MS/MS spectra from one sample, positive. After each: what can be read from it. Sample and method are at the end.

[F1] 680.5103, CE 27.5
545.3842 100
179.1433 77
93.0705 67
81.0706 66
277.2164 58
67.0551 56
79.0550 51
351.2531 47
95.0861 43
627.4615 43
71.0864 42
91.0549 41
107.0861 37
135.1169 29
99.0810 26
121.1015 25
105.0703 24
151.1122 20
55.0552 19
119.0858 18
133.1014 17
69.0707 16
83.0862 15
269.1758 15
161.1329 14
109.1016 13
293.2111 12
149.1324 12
Tentative composition C39H70NO8+.
Annotated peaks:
55.0552 = C4H7+
67.0551 = C5H7+
69.0707 = C5H9+
71.0864 = C5H11+
79.0550 = C6H7+
81.0706 = C6H9+
83.0862 = C6H11+
91.0549 = C7H7+
93.0705 = C7H9+
95.0861 = C7H11+
99.0810 = C6H11O+
105.0703 = C8H9+
107.0861 = C8H11+
109.1016 = C8H13+
119.0858 = C9H11+
121.1015 = C9H13+
133.1014 = C10H13+
135.1169 = C10H15+
149.1324 = C11H17+
151.1122 = C10H15O+
161.1329 = C12H17+
179.1433 = C12H19O+
269.1758 = C15H25O4+
277.2164 = C18H29O2+
293.2111 = C18H29O3+
351.2531 = C21H35O4+
627.4615 = C39H63O6+ (loss of 2 H2O + NH3)

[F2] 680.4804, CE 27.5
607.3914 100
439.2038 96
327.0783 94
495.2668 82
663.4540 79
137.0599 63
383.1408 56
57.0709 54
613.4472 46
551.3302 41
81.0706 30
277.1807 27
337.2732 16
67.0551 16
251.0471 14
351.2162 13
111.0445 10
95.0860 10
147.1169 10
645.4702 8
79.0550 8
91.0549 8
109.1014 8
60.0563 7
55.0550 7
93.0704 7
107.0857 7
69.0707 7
Tentatively Tris(2,4-di-tert-butylphenyl)phosphate, CC(C)(C)c1ccc(OP(=O)(Oc2ccc(C(C)(C)C)cc2C(C)(C)C)Oc2ccc(C(C)(C)C)cc2C(C)(C)C)c(C(C)(C)C)c1 (C42H63O4P, [M+NH4]+).
Candidates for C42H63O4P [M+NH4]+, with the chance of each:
0.69 Tris(2,4-di-tert-butylphenyl)phosphate, CC(C)(C)c1ccc(OP(=O)(Oc2ccc(C(C)(C)C)cc2C(C)(C)C)Oc2ccc(C(C)(C)C)cc2C(C)(C)C)c(C(C)(C)C)c1
0.31 not listed
Annotated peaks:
55.0550 = C4H7+
57.0709 = C4H9+
67.0551 = C5H7+
69.0707 = C5H9+
79.0550 = C6H7+
81.0706 = C6H9+
91.0549 = C7H7+
93.0704 = C7H9+
95.0860 = C7H11+
107.0857 = C8H11+
109.1014 = C8H13+
147.1169 = C11H15+
251.0471 = C12H12O4P+
327.0783 = C18H16O4P+
383.1408 = C22H24O4P+
439.2038 = C26H32O4P+
495.2668 = C30H40O4P+
551.3302 = C34H48O4P+
607.3914 = C38H56O4P+ (loss of C4H11N)
663.4540 = C42H64O4P+ (loss of NH3)

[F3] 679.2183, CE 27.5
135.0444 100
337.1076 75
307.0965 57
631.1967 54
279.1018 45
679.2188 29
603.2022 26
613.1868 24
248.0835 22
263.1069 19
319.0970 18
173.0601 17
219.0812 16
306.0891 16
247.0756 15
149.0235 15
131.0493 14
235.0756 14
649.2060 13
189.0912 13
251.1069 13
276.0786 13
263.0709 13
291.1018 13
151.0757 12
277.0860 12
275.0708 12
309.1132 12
Tentative composition C39H35O11+.
Annotated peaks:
131.0493 = C9H7O+
135.0444 = C8H7O2+
149.0235 = C8H5O3+
151.0757 = C9H11O2+
173.0601 = C11H9O2+
189.0912 = C12H13O2+
219.0812 = C16H11O+
235.0756 = C16H11O2+
247.0756 = C17H11O2+
248.0835 = C17H12O2+•
251.1069 = C17H15O2+
263.0709 = C17H11O3+
263.1069 = C18H15O2+
275.0708 = C18H11O3+
276.0786 = C18H12O3+•
277.0860 = C18H13O3+
279.1018 = C18H15O3+
291.1018 = C19H15O3+
306.0891 = C19H14O4+•
307.0965 = C19H15O4+
309.1132 = C19H17O4+
319.0970 = C20H15O4+
337.1076 = C20H17O5+
603.2022 = C37H31O8+ (loss of C2H4O3)
613.1868 = C38H29O8+ (loss of CH6O3)
631.1967 = C38H31O9+ (loss of CH4O2)
679.2188 = precursor

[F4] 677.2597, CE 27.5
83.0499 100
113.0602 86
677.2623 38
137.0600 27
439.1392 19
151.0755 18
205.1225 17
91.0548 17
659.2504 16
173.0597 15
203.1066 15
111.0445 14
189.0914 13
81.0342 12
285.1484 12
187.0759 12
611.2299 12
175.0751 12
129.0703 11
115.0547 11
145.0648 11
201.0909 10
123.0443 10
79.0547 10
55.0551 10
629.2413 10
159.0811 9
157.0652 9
Tentative composition C37H41O12+.
Annotated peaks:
55.0551 = C4H7+
79.0547 = C6H7+
81.0342 = C5H5O+
83.0499 = C5H7O+
91.0548 = C7H7+
111.0445 = C6H7O2+
113.0602 = C6H9O2+
115.0547 = C9H7+
123.0443 = C7H7O2+
129.0703 = C10H9+
137.0600 = C8H9O2+
145.0648 = C10H9O+
151.0755 = C9H11O2+
157.0652 = C11H9O+
159.0811 = C11H11O+
173.0597 = C11H9O2+
175.0751 = C11H11O2+
187.0759 = C12H11O2+
189.0914 = C12H13O2+
201.0909 = C13H13O2+
203.1066 = C13H15O2+
205.1225 = C13H17O2+
285.1484 = C18H21O3+
439.1392 = C24H23O8+
611.2299 = C36H35O9+ (loss of CH6O3)
629.2413 = C36H37O10+ (loss of CH4O2)
659.2504 = C37H39O11+ (loss of H2O)
677.2623 = precursor

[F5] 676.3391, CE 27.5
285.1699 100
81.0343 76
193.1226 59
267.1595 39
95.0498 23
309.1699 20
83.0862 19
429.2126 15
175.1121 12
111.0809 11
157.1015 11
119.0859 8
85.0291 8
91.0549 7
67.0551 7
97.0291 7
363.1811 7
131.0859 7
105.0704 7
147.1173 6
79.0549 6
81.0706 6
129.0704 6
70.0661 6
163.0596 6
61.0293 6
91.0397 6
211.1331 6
Candidate ion formulas, none certain: C28H54NO17+, score 0.90. If C28H54NO17+: fragment formulas: 363.1811 C20H27O6+, 309.1699 C17H25O5+, 285.1699 C15H25O5+, 267.1595 C15H23O4+, 211.1331 C12H19O3+, 193.1226 C12H17O2+, 175.1121 C12H15O+, 163.0596 C6H11O5+, 157.1015 C12H13+, 147.1173 C11H15+, 131.0859 C10H11+, 129.0704 C10H9+, 119.0859 C9H11+, 111.0809 C7H11O+, 105.0704 C8H9+, 97.0291 C5H5O2+, 95.0498 C6H7O+, 91.0549 C7H7+, 91.0397 C3H7O3+, 85.0291 C4H5O2+, 83.0862 C6H11+, 81.0706 C6H9+, 81.0343 C5H5O+, 79.0549 C6H7+, 67.0551 C5H7+, 61.0293 C2H5O2+.

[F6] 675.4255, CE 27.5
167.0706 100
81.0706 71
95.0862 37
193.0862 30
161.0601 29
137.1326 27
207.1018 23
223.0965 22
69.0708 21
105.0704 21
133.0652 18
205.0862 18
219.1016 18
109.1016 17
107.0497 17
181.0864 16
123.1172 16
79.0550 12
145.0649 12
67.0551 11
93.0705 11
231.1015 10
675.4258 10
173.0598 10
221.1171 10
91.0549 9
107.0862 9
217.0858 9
Candidate ion formulas, none certain: C42H59O7+, score 0.66. If right, neutral C42H58O7, [M+H]+. If C42H59O7+: assigned ions: 231.1015 C14H15O3+, 223.0965 C12H15O4+, 221.1171 C13H17O3+, 219.1016 C13H15O3+, 217.0858 C13H13O3+, 207.1018 C12H15O3+, 205.0862 C12H13O3+, 193.0862 C11H13O3+, 181.0864 C10H13O3+, 173.0598 C11H9O2+, 167.0706 C9H11O3+, 161.0601 C10H9O2+, 145.0649 C10H9O+, 137.1326 C10H17+, 133.0652 C9H9O+, 123.1172 C9H15+, 109.1016 C8H13+, 107.0862 C8H11+, 107.0497 C7H7O+, 105.0704 C8H9+, 95.0862 C7H11+, 93.0705 C7H9+, 91.0549 C7H7+, 81.0706 C6H9+, 79.0550 C6H7+, 69.0708 C5H9+, 67.0551 C5H7+.

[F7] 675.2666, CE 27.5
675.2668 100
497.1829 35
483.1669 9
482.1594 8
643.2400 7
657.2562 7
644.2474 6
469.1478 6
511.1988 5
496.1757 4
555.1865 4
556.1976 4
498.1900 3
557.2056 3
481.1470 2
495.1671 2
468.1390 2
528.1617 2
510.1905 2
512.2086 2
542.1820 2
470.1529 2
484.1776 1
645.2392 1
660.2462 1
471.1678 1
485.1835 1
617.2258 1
Losses from the precursor: H2O to 657.2562, CH4O to 643.2400. Candidate ion formulas, none certain: C35H39N4O10+, score 0.40.

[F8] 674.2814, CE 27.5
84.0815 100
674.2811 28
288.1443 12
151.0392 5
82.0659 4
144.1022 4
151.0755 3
Candidate ion formulas, none certain: C34H44NO13+, score 0.60. If C34H44NO13+: fragment formulas: 288.1443 C13H22NO6+, 151.0392 C8H7O3+.

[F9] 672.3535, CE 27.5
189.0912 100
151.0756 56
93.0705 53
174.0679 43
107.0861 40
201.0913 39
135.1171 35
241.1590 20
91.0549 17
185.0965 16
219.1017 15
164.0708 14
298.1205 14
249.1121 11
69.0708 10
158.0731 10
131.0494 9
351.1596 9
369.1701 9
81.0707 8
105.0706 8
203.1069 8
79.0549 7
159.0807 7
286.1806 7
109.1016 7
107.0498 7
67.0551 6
By mass alone: 135.1171 C10H15+, 109.1016 C8H13+, 107.0861 C8H11+, 107.0498 C7H7O+, 105.0706 C8H9+, 93.0705 C7H9+, 91.0549 C7H7+, 79.0549 C6H7+. Commonly read as 91.0549 (benzyl or tropylium), though other structures fit. Candidate ion formulas, none certain: C40H50NO8+, score 0.42.

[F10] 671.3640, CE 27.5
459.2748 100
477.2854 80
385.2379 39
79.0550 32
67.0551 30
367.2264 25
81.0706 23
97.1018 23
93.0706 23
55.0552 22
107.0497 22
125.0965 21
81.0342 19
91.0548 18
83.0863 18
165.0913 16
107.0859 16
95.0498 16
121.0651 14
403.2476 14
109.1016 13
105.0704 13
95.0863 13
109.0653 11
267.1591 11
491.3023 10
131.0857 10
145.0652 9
C34H55O13+; most likely C34H54O13 as [M+H]+. No structure assigned.
Annotated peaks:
55.0552 = C4H7+
67.0551 = C5H7+
79.0550 = C6H7+
81.0342 = C5H5O+
81.0706 = C6H9+
83.0863 = C6H11+
91.0548 = C7H7+
93.0706 = C7H9+
95.0498 = C6H7O+
95.0863 = C7H11+
97.1018 = C7H13+
105.0704 = C8H9+
107.0497 = C7H7O+
107.0859 = C8H11+
109.0653 = C7H9O+
109.1016 = C8H13+
121.0651 = C8H9O+
125.0965 = C8H13O+
131.0857 = C10H11+
145.0652 = C10H9O+
165.0913 = C10H13O2+
267.1591 = C15H23O4+
367.2264 = C24H31O3+
385.2379 = C24H33O4+
403.2476 = C24H35O5+
459.2748 = C27H39O6+
477.2854 = C27H41O7+
491.3023 = C28H43O7+

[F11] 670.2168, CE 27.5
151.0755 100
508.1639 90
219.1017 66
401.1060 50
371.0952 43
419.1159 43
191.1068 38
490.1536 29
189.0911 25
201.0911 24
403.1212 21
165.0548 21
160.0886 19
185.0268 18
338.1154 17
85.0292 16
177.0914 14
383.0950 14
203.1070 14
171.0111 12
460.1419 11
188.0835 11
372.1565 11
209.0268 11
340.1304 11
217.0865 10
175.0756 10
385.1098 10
Losses from the precursor: C6H10O5 to 508.1639, C6H12O6 to 490.1536. By mass alone: 85.0292 C4H5O2+.

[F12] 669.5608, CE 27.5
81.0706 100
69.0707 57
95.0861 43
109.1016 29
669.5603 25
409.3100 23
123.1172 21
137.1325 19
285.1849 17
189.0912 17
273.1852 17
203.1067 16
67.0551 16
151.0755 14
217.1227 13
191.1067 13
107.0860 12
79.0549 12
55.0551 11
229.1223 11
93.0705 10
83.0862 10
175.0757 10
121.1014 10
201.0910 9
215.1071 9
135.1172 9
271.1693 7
By mass alone: 137.1325 C10H17+, 135.1172 C10H15+, 123.1172 C9H15+, 121.1014 C9H13+, 109.1016 C8H13+, 107.0860 C8H11+, 95.0861 C7H11+, 93.0705 C7H9+, 83.0862 C6H11+, 81.0706 C6H9+, 79.0549 C6H7+.

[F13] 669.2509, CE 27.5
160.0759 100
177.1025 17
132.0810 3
Candidate ion formulas, none certain: C30H41N2O15+, score 0.30.

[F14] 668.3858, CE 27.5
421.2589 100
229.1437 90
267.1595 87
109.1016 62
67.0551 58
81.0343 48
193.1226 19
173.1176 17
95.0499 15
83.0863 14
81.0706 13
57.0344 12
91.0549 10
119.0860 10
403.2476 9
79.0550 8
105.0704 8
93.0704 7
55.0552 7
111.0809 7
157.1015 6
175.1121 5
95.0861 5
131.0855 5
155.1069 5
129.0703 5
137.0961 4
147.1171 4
C31H58NO14+; most likely C31H54O14 as [M+NH4]+. No structure assigned.
Annotated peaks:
55.0552 = C4H7+
57.0344 = C3H5O+
67.0551 = C5H7+
79.0550 = C6H7+
81.0343 = C5H5O+
81.0706 = C6H9+
83.0863 = C6H11+
91.0549 = C7H7+
93.0704 = C7H9+
95.0499 = C6H7O+
95.0861 = C7H11+
105.0704 = C8H9+
109.1016 = C8H13+
111.0809 = C7H11O+
119.0860 = C9H11+
129.0703 = C10H9+
131.0855 = C10H11+
137.0961 = C9H13O+
147.1171 = C11H15+
155.1069 = C9H15O2+
157.1015 = C12H13+
173.1176 = C9H17O3+
175.1121 = C12H15O+
193.1226 = C12H17O2+
229.1437 = C12H21O4+
267.1595 = C15H23O4+

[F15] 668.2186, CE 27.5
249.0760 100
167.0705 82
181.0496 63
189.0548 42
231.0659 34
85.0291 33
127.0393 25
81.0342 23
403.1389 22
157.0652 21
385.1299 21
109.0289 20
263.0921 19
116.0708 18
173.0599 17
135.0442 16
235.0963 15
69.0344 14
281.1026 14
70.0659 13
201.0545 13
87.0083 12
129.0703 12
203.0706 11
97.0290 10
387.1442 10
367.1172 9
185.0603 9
Tentative composition C30H38NO16+.
Annotated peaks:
69.0344 = C4H5O+
81.0342 = C5H5O+
85.0291 = C4H5O2+
87.0083 = C3H3O3+
97.0290 = C5H5O2+
109.0289 = C6H5O2+
127.0393 = C6H7O3+
129.0703 = C10H9+
135.0442 = C8H7O2+
157.0652 = C11H9O+
167.0705 = C9H11O3+
173.0599 = C11H9O2+
181.0496 = C9H9O4+
185.0603 = C12H9O2+
189.0548 = C11H9O3+
201.0545 = C12H9O3+
203.0706 = C12H11O3+
231.0659 = C13H11O4+
235.0963 = C13H15O4+
249.0760 = C13H13O5+
263.0921 = C14H15O5+
281.1026 = C14H17O6+
385.1299 = C21H21O7+
387.1442 = C21H23O7+
403.1389 = C21H23O8+

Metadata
Source given for the study: Zanthoxylum armatum
Mass spectrometer: Q Exactive
Title: Reference metabolome of Zanthoxylum armatum, several tissues, redundant spectra removed
